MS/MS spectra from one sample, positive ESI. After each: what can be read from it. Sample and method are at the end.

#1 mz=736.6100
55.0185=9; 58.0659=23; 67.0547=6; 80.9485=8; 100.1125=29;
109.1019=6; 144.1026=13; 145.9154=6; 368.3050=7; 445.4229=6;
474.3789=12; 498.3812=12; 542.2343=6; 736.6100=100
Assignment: Low-mass fragments fit 100.1125 C6H14N+, 67.0547 C5H7+. Formula: undetermined. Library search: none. Retention time: 325 s.

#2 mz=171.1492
55.0547=4 [C4H7+]; 59.0609=9 [C2H7N2+]; 72.0447=42 [C3H6NO+ (loss of C6H13N)]; 83.0859=12 [C6H11+ (loss of C3H8N2O)]; 85.0761=3;
89.0711=71 [C3H9N2O+ (loss of C6H10)]; 100.1121=47 [C6H14N+ (loss of C3H5NO)]; 111.0555=3; 111.0916=3; 112.0757=3;
130.0612=100; 147.9454=6; 148.9438=3; 171.1492=94 [C9H19N2O+ precursor]
Assignment: C9H19N2O+; most likely C9H18N2O as [M+H]+. No structure assigned. Confidence 0.92. Retention time: 326 s.

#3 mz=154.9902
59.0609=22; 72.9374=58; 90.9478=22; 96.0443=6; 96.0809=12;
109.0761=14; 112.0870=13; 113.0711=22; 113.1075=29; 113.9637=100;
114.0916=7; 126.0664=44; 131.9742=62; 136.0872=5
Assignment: Reads as iron adduct ion (FeC4H7N2O+). Confidence 0.93. Retention time: 333 s.

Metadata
Acquired on: Q Exactive
This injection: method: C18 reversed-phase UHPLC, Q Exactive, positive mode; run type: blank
Study: EMP 500 Metabolomics
